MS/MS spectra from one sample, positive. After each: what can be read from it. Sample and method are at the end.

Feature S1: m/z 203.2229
53.9393   38
58.0654   194 = C3H8N+
59.0317   36
72.0809   56 = C4H10N+
84.0806   293 = C5H10N+
86.0963   54 = C5H12N+
112.1119   999
116.9716   107
117.9798   177
125.1478   56
129.1385   938 = C7H17N2+
148.9775   43
165.8012   45
203.2231   264 = C10H27N4+ (precursor)
What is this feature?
Ion formula C10H27N4+; adduct and structure open. Class: Organonitrogen compounds. RT = 171 s

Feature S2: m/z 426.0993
71.0127   263 = C3H3O2+
74.9899   190 = C2H3OS+
76.0215   999 = C2H6NS+
77.0054   141 = C2H5OS+
84.0443   492 = C4H6NO+
85.0105   177 = C4H5S+
86.0059   160 = C3H4NS+
102.0371   267 = C4H8NS+
102.0548   132 = C4H8NO2+
116.0165   304 = C4H6NOS+
119.0160   331 = C4H7O2S+
130.0499   138 = C5H8NO3+
142.0321   202 = C6H8NOS+
144.0114   142 = C5H6NO2S+
146.0268   126 = C5H8NO2S+
162.0218   360 = C5H8NO3S+
179.0483   915
189.0325   442
205.0640   285 = C7H13N2O3S+
233.0594   173 = C8H13N2O4S+
249.0535   256 = C8H13N2O5S+
308.0907   368 = C10H18N3O6S+
Annotation?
C14H24N3O8S2+; most likely C14H23N3O8S2 as [M+H]+. No structure assigned. RT = 177 s.
Possible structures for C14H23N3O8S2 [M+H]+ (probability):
- CSC(CC(=O)O)SCC(NC(=O)CCC(N)C(=O)O)C(=O)NCC(=O)O (in silico), p=22%
- other, p=78%

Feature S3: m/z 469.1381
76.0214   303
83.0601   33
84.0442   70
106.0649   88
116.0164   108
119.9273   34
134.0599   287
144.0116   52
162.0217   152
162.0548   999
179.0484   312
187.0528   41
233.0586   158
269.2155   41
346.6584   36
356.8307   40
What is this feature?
Fragments with one fitting formula: 106.0649 C7H8N+, 84.0442 C4H6NO+. Tentative formulas, best first: C19H25N4O8S+ (86% of fragment height). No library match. RT = 177 s

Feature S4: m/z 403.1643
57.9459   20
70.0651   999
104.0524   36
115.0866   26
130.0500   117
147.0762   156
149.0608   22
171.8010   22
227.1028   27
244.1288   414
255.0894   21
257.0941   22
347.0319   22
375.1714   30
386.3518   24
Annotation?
Fragments with one fitting formula: 147.0762 C5H11N2O3+, 130.0500 C5H8NO3+, 70.0651 C4H8N+. Tentative formulas, best first: C16H27N4O6S+ (78% of fragment height). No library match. RT = 210 s

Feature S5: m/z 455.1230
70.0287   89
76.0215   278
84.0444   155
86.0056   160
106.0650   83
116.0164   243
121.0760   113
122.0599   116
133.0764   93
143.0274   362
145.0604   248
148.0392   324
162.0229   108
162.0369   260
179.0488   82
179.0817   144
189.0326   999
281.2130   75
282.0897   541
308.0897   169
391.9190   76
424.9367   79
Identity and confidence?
Fragments with one fitting formula: 145.0604 C5H9N2O3+, 133.0764 C8H9N2+, 122.0599 C7H8NO+, 121.0760 C7H9N2+, 106.0650 C7H8N+, 84.0444 C4H6NO+, 70.0287 C3H4NO+. Tentative formulas, best first: C18H23N4O8S+ (93% of fragment height). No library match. RT = 210 s

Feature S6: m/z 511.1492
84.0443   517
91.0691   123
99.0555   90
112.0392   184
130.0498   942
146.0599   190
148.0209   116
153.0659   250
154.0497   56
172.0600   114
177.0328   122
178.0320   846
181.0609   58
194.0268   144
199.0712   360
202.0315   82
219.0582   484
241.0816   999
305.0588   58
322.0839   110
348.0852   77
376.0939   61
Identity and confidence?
Fragments with one fitting formula: 154.0497 C7H8NO3+, 153.0659 C7H9N2O2+, 130.0498 C5H8NO3+, 112.0392 C5H6NO2+, 99.0555 C4H7N2O+, 84.0443 C4H6NO+. Tentative formulas, best first: C21H27N4O9S+ (96% of fragment height). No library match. RT = 213 s

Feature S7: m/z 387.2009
81.0697   86 = C6H9+
95.0856   103 = C7H11+
99.0806   74 = C6H11O+
102.0418   65
105.0701   85 = C8H9+
107.0859   139 = C8H11+
119.0854   664 = C9H11+
133.1011   856 = C10H13+
135.1174   203 = C10H15+
175.1480   999 = C13H19+
193.1591   191 = C13H21O+
287.9955   59
Identity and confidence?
C19H31O8+; most likely C19H30O8 as [M+H]+. No structure assigned. RT = 230 s

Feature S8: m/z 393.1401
51.9075   67
57.0336   73 = C3H5O+
69.0335   209 = C4H5O+
91.0630   100
99.0441   72 = C5H7O2+
177.1977   62
188.0818   294 = C10H10N3O+
216.2081   80
220.8020   67
259.0821   624
393.1389   999 = C17H21N4O7+ (precursor)
Annotation?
C17H21N4O7+; most likely C17H20N4O7 as [M+H]+. No structure assigned. Class: Pteridines and derivatives. RT = 238 s.
Possible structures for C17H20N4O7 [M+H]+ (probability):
- Cc1cc2nc3c(=O)[nH]c(=O)nc-3n(CC(O)C(O)C(O)CO)c2cc1CO, p=19%
- Riboflavol, Cc1cc2nc3c(=O)n(O)c(=O)nc-3n(CC(O)C(O)C(O)CO)c2cc1C, p=16%
- Cc1cc2c(nc3c(=O)[nH]c(=O)nc-3n2CC(O)C(O)C(O)CO)c(O)c1C (in silico), p=9%
- Cc1cc2c(cc1C)[n+]([O-])c1c(=O)[nH]c(=O)nc-1n2CC(O)C(O)C(O)CO, p=5%
- Cc1cc2nc3c(=O)[nH]c(=O)nc-3n(CC(O)C(O)C(O)CO)c2c(O)c1C (in silico), p=4%
- other, p=47%

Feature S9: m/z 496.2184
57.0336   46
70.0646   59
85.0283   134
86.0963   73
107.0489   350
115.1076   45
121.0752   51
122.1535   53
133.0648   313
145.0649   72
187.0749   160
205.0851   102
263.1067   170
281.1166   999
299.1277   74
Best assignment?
Fragments with one fitting formula: 107.0489 C7H7O+, 86.0963 C5H12N+, 85.0283 C4H5O2+, 70.0646 C4H8N+. No formula scored well. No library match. RT = 242 s

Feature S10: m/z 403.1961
83.0126   50 = C4H3O2+
85.0282   54 = C4H5O2+
85.0647   42 = C5H9O+
93.0699   53 = C7H9+
95.0125   62 = C5H3O2+
95.0855   51 = C7H11+
99.0802   194 = C6H11O+
107.0853   94 = C8H11+
109.1009   50 = C8H13+
121.1010   175 = C9H13+
125.0959   79 = C8H13O+
133.1009   99 = C10H13+
137.0961   71 = C9H13O+
141.0179   47 = C6H5O4+
149.0960   133 = C10H13O+
149.1325   41 = C11H17+
151.1108   61 = C10H15O+
163.1479   44 = C12H19+
173.1329   47 = C13H17+
191.1423   136 = C13H19O+
209.1534   999 = C13H21O2+
227.1638   173 = C13H23O3+
Annotation?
C19H31O9+; most likely C19H30O9 as [M+H]+. No structure assigned. RT = 245 s

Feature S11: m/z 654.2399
86.0963   55
107.0490   534 = C7H7O+
133.0646   828 = C9H9O+
145.0646   136 = C10H9O+
149.0596   94 = C9H9O2+
159.0805   63 = C11H11O+
208.8878   43
263.1062   233 = C18H15O2+
266.1025   45 = C13H16NO5+
272.7902   58
281.1164   207 = C18H17O3+
299.1273   999 = C18H19O4+
308.0636   54
339.3139   45
392.0678   50 = C10H18NO15+
401.9627   51
576.2114   61
Best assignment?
C30H40NO15+; most likely C30H36O15 as [M+NH4]+. No structure assigned. Class: Lignan glycosides. RT = 248 s

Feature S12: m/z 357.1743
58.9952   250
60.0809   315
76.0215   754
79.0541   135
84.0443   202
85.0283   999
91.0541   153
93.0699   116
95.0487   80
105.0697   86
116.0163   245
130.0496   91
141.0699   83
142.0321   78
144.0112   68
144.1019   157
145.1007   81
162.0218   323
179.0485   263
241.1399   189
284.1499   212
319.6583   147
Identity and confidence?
Fragments with one fitting formula: 145.1007 C11H13+, 144.1019 C7H14NO2+, 141.0699 C11H9+, 130.0496 C5H8NO3+, 105.0697 C8H9+, 93.0699 C7H9+, 91.0541 C7H7+, 85.0283 C4H5O2+, 84.0443 C4H6NO+, 79.0541 C6H7+, 60.0809 C3H10N+. No formula scored well. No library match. RT = 264 s

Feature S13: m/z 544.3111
85.0647   135 = C5H9O+
95.0127   119 = C5H3O2+
95.0854   112 = C7H11+
105.0698   98 = C8H9+
107.0854   79 = C8H11+
131.0854   127 = C10H11+
141.0183   197 = C6H5O4+
145.1009   128 = C11H13+
147.1165   114 = C11H15+
157.1006   88 = C12H13+
159.1169   184 = C12H15+
171.1162   90 = C13H15+
215.1435   88 = C15H19O+
223.1476   111 = C17H19+
253.1943   102 = C19H25+
255.1732   90 = C18H23O+
255.2100   133 = C19H27+
279.2113   257 = C21H27+
297.2213   999 = C21H29O+
315.2316   741 = C21H31O2+
333.2415   157 = C21H33O3+
351.2523   353 = C21H35O4+
Best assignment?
C27H46NO10+; most likely C27H42O10 as [M+NH4]+. No structure assigned. Class: Steroids and steroid derivatives. This scan alone may not settle the call. RT = 270 s

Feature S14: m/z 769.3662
56.0496   52 = C3H6N+
70.0648   184 = C4H8N+
84.0442   93 = C4H6NO+
84.0805   143 = C5H10N+
86.0962   164 = C5H12N+
91.0618   62
104.0525   63
110.0708   59 = C5H8N3+
129.1019   94 = C6H13N2O+
136.0757   117 = C8H10NO+
164.0708   166 = C9H10NO2+
211.1220   87 = C14H15N2+
212.1303   98
225.1379   79 = C15H17N2+
271.1422   67
283.1430   62 = C17H19N2O2+
285.1591   302 = C17H21N2O2+
343.1642   538
344.1718   999
468.2476   76
593.3326   677
769.3618   235 = C38H50N8NaO8+ (precursor)
Identity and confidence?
Best ion formula, uncertain: C38H50N8NaO8+. Another ion of the same compound would help confirm this. RT = 285 s

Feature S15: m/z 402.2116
67.0540   71 = C5H7+
71.0492   59 = C4H7O+
85.0285   51 = C4H5O2+
85.0648   82 = C5H9O+
93.0699   63 = C7H9+
95.0492   62 = C6H7O+
95.0854   87 = C7H11+
107.0856   109 = C8H11+
109.0646   865 = C7H9O+
109.1011   348 = C8H13+
119.0857   62 = C9H11+
121.1011   88 = C9H13+
123.0803   178 = C8H11O+
131.0854   282 = C10H11+
133.1016   240 = C10H13+
135.0801   425 = C9H11O+
145.1008   66 = C11H13+
173.1323   255 = C13H17+
191.1427   999 = C13H19O+
209.1535   980 = C13H21O2+
367.1740   67 = C19H27O7+
393.1657   57
What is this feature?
C19H32NO8+; most likely C19H28O8 as [M+NH4]+. No structure assigned. RT = 285 s

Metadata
Source: Mus musculus
Mass spectrometer: Q Exactive
Sample metadata: extract: 70% methanol; genotype: wild type; material: gallbladder
Data set: BAAT knockout mouse metabolome
Accession: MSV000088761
